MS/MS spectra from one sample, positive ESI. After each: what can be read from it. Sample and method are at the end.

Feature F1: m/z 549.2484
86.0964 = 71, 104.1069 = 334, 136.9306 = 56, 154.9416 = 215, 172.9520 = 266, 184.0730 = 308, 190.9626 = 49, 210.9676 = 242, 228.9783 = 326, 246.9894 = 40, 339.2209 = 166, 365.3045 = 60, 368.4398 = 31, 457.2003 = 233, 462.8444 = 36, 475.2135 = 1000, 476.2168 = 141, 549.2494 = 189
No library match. No confident formula. Small ions: 104.1069 C5H14NO+, 86.0964 C5H12N+. RT = 6.5 min

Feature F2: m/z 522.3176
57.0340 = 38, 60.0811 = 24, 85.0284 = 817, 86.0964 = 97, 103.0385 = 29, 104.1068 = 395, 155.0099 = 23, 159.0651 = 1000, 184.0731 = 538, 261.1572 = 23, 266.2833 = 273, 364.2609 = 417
Tentatively the lipid PE O-20:2;O (C25H48NO8P, [M+H]+). Estimated probability 0.91. RT = 6.6 min.
Assigned peaks: 85.0284 = C4H5O2+; 86.0964 = C5H12N+; 104.1068 = C5H14NO+; 159.0651 = C7H11O4+; 184.0731 = C5H15NO4P+; 266.2833 = C18H36N+; 364.2609 = C18H39NO4P+

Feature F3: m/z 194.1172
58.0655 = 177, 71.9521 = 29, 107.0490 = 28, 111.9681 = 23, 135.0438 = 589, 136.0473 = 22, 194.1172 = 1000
Tentatively (4-carboxyphenyl)methyl-trimethylazanium, C[N+](C)(C)Cc1ccc(C(=O)O)cc1 (C11H16NO2, [M]+). Estimated probability 0.58. RT = 6.7 min.
Structure candidates for C11H16NO2 [M]+, most likely first: 0.58 (4-carboxyphenyl)methyl-trimethylazanium, C[N+](C)(C)Cc1ccc(C(=O)O)cc1; 0.06 (3-carboxyphenyl)methyl-trimethylazanium, C[N+](C)(C)Cc1cccc(C(=O)O)c1; 0.36 other
Assigned peaks: 58.0655 = C3H8N+; 107.0490 = C7H7O+ (C4H9NO lost); 135.0438 = C8H7O2+ (C3H9N lost); 194.1172 = C11H16NO2+ (precursor)

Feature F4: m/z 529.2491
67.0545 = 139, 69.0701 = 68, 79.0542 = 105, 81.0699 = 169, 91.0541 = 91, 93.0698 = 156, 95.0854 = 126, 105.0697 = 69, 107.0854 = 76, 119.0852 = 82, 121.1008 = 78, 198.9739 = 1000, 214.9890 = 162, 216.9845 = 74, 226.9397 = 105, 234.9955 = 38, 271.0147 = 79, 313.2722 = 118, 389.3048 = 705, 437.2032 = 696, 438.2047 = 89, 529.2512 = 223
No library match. No confident formula. Small ions: 121.1008 C9H13+, 119.0852 C9H11+, 107.0854 C8H11+, 105.0697 C8H9+, 95.0854 C7H11+, 93.0698 C7H9+, 91.0541 C7H7+, 81.0699 C6H9+, 79.0542 C6H7+, 69.0701 C5H9+, 67.0545 C5H7+. RT = 6.4 min

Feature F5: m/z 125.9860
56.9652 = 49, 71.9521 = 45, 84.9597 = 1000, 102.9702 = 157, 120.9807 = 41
Likely calcium adduct ion: CaC3H4NO2+. Estimated probability 0.65. RT = 6.5 min

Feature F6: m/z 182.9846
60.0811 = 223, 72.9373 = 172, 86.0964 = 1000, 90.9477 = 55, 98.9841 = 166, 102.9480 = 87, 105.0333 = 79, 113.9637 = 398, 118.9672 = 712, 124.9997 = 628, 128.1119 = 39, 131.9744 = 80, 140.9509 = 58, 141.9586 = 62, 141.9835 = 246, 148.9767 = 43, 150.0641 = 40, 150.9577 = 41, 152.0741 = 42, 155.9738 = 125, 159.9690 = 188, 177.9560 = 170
Likely inorganic or metal-containing ion. Estimated probability 0.80. RT = 6.4 min

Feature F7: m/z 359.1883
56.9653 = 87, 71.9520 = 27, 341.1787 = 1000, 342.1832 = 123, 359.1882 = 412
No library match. Tentative formulas, best first: C18H31O5S+ (score 0.13, explains 49%). Neutral losses: H2O to 341.1787. RT = 6.6 min

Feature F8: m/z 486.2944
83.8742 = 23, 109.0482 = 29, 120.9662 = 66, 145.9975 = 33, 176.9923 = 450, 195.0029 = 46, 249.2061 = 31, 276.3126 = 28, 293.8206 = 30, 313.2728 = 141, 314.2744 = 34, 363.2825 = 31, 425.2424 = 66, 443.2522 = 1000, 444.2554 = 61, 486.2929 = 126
Probably LPE O-18:2, C23H46NO6P, as [M+Na]+. Estimated probability 0.89. RT = 6.5 min.
Assigned peaks: 176.9923 = C3H7NaO5P+; 195.0029 = C3H9NaO6P+; 313.2728 = C19H37O3+; 425.2424 = C21H39NaO5P+ (C2H7NO lost); 443.2522 = C21H41NaO6P+ (C2H5N lost); 486.2929 = C23H46NNaO6P+ (precursor)

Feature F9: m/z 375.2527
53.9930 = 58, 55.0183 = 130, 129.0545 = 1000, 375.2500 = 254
Ion formula probably C23H35O4+. Estimated probability 0.81. RT = 6.5 min.
Structure candidates for C23H34O4 [M+H]+, most likely first: 0.11 CC=CC1CCC(C23CCCCC2C3)C1CC(=O)CCC(C)C(=O)C(=O)O; 0.03 CC=CC1CCC(C23CCCCC2C3)C1CC(=O)CCCC(=O)C(=O)OC; 0.86 other
Assigned peaks: 55.0183 = C3H3O+; 129.0545 = C6H9O3+; 375.2500 = C23H35O4+ (precursor)

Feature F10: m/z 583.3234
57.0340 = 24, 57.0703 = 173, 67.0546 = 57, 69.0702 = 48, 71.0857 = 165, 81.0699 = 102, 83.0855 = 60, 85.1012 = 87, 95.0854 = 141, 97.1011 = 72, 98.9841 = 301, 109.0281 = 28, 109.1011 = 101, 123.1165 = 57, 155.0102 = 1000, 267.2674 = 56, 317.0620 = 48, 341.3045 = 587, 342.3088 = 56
Probably LPI 18:0, C27H53O12P, as [M+H-H2O]+. Estimated probability 0.84. RT = 6.6 min.
Assigned peaks: 57.0703 = C4H9+; 67.0546 = C5H7+; 69.0702 = C5H9+; 71.0857 = C5H11+; 81.0699 = C6H9+; 83.0855 = C6H11+; 85.1012 = C6H13+; 95.0854 = C7H11+; 97.1011 = C7H13+; 98.9841 = H4O4P+; 109.1011 = C8H13+; 123.1165 = C9H15+; 155.0102 = C3H8O5P+; 267.2674 = C18H35O+; 317.0620 = C9H18O10P+; 341.3045 = C21H41O3+

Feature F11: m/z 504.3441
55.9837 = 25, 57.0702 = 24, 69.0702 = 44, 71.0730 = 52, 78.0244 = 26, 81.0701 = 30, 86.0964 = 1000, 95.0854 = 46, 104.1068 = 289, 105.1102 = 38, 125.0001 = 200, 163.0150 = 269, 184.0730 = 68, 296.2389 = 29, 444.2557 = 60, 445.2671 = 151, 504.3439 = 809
Ion formula probably C26H51NO6P+. Likely class: Glycerophospholipids. Estimated probability 0.84. RT = 6.4 min.
Assigned peaks: 69.0702 = C5H9+; 86.0964 = C5H12N+; 95.0854 = C7H11+; 104.1068 = C5H14NO+; 125.0001 = C2H6O4P+; 163.0150 = C5H8O4P+; 184.0730 = C5H15NO4P+; 504.3439 = C26H51NO6P+ (precursor)

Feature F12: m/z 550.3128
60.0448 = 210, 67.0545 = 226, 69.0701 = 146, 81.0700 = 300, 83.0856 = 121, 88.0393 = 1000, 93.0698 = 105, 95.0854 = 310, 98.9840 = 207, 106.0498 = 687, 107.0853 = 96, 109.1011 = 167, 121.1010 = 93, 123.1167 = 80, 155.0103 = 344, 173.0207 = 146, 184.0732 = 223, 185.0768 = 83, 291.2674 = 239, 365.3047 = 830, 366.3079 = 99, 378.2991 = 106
Tentatively the lipid LPS 20:2 (C26H48NO9P, [M+H]+). Estimated probability 0.65. RT = 6.5 min.
Assigned peaks: 60.0448 = C2H6NO+; 67.0545 = C5H7+; 69.0701 = C5H9+; 81.0700 = C6H9+; 83.0856 = C6H11+; 88.0393 = C3H6NO2+; 93.0698 = C7H9+; 95.0854 = C7H11+; 98.9840 = H4O4P+; 106.0498 = C3H8NO3+; 107.0853 = C8H11+; 109.1011 = C8H13+; 121.1010 = C9H13+; 123.1167 = C9H15+; 155.0103 = C3H8O5P+; 173.0207 = C3H10O6P+; 184.0732 = C5H15NO4P+; 291.2674 = C20H35O+; 365.3047 = C23H41O3+; 378.2991 = C23H40NO3+

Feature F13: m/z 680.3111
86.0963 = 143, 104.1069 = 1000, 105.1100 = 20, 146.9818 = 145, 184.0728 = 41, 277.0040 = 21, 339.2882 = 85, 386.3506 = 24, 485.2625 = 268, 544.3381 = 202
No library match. No confident formula. Small ions: 104.1069 C5H14NO+, 86.0963 C5H12N+. RT = 6.4 min

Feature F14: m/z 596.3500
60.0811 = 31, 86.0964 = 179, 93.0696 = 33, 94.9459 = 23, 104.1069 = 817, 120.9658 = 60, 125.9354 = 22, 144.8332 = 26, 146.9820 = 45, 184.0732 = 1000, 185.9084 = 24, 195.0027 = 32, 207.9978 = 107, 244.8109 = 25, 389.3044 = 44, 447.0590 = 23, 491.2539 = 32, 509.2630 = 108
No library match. No confident formula. Small ions: 104.1069 C5H14NO+, 86.0964 C5H12N+. RT = 6.4 min

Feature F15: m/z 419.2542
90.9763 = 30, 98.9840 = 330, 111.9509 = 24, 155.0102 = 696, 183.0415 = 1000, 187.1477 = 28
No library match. Tentative formulas, best first: C21H40O6P+ (score 0.40, explains 89%). RT = 6.6 min

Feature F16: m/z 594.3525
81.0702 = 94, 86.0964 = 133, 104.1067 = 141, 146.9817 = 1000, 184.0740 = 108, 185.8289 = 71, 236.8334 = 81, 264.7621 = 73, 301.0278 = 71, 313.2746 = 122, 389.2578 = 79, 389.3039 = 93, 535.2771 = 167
Probably LPC 22:4, C30H54NO7P, as [M+Na]+. Estimated probability 0.89. RT = 6.4 min.
Assigned peaks: 81.0702 = C6H9+; 86.0964 = C5H12N+; 104.1067 = C5H14NO+; 146.9817 = C2H5NaO4P+; 389.3039 = C25H41O3+; 535.2771 = C27H45NaO7P+ (C3H9N lost)

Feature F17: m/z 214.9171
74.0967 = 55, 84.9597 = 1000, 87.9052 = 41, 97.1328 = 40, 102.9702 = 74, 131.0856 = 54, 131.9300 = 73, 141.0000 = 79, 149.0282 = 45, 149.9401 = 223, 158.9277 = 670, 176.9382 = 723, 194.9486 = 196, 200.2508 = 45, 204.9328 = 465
Likely inorganic or metal-containing ion. Estimated probability 0.80. RT = 6.5 min

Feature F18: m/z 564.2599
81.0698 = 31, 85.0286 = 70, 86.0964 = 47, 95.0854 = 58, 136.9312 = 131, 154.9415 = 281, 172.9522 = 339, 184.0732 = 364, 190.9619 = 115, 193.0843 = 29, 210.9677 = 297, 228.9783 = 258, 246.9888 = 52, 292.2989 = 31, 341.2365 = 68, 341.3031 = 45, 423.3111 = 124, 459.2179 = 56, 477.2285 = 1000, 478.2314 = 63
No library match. No confident formula. Small ions: 95.0854 C7H11+, 85.0286 C4H5O2+. RT = 6.6 min

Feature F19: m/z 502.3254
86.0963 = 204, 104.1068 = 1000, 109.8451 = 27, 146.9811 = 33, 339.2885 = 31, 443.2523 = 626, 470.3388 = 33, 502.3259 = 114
C24H50NNaO6P+; most likely C24H50NO6P as [M+Na]+. No structure assigned. Likely class: Glycerophospholipids. Estimated probability 1.00. RT = 6.4 min.
Assigned peaks: 86.0963 = C5H12N+; 104.1068 = C5H14NO+; 443.2523 = C21H41NaO6P+ (C3H9N lost); 502.3259 = C24H50NNaO6P+ (precursor)

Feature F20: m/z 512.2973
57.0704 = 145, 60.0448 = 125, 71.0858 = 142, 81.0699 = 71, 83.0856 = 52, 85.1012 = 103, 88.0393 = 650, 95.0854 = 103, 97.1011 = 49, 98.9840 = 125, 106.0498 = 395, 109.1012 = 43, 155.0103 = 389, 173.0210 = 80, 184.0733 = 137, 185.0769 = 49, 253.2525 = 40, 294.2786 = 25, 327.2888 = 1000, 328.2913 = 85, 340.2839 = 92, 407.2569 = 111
Tentatively the lipid LPS 17:0 (C23H46NO9P, [M+H]+). Estimated probability 0.58. RT = 6.4 min.
Assigned peaks: 57.0704 = C4H9+; 60.0448 = C2H6NO+; 71.0858 = C5H11+; 81.0699 = C6H9+; 83.0856 = C6H11+; 85.1012 = C6H13+; 88.0393 = C3H6NO2+; 95.0854 = C7H11+; 97.1011 = C7H13+; 98.9840 = H4O4P+; 106.0498 = C3H8NO3+; 109.1012 = C8H13+; 155.0103 = C3H8O5P+; 173.0210 = C3H10O6P+; 184.0733 = C5H15NO4P+; 327.2888 = C20H39O3+; 340.2839 = C20H38NO3+

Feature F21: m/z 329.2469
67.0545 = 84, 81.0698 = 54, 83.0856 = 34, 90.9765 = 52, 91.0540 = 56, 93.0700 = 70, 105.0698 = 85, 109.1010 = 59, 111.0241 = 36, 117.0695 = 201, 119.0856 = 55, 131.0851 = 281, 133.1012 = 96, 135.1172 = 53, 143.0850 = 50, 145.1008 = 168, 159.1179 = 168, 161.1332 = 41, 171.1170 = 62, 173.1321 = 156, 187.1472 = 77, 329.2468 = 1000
Probably FA 22:5;O, C22H34O3, as [M+H-H2O]+. Estimated probability 0.80. RT = 6.5 min.
Assigned peaks: 67.0545 = C5H7+; 81.0698 = C6H9+; 83.0856 = C6H11+; 91.0540 = C7H7+; 93.0700 = C7H9+; 105.0698 = C8H9+; 109.1010 = C8H13+; 117.0695 = C9H9+; 119.0856 = C9H11+; 131.0851 = C10H11+; 133.1012 = C10H13+; 135.1172 = C10H15+; 143.0850 = C11H11+; 145.1008 = C11H13+; 161.1332 = C12H17+; 171.1170 = C13H15+; 173.1321 = C13H17+; 187.1472 = C14H19+; 329.2468 = C22H33O2+ (precursor)

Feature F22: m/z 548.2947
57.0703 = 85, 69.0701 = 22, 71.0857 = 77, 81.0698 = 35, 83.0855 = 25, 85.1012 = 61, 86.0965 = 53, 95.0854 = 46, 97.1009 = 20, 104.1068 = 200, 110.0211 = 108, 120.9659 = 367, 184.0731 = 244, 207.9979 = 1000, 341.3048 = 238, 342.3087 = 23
Probably LPS 18:0, C24H48NO9P, as [M+Na]+. Estimated probability 0.78. RT = 6.6 min.
Assigned peaks: 57.0703 = C4H9+; 71.0857 = C5H11+; 85.1012 = C6H13+; 86.0965 = C5H12N+; 95.0854 = C7H11+; 104.1068 = C5H14NO+; 110.0211 = C3H5NNaO2+; 207.9979 = C3H8NNaO6P+; 341.3048 = C21H41O3+

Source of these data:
Source: Mus musculus
Acquired on: Q Exactive
Preparation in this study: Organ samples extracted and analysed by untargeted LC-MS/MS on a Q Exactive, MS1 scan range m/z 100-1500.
Sex: female
Material: lung
Title: ABX 3D Mouse Plates 22-28
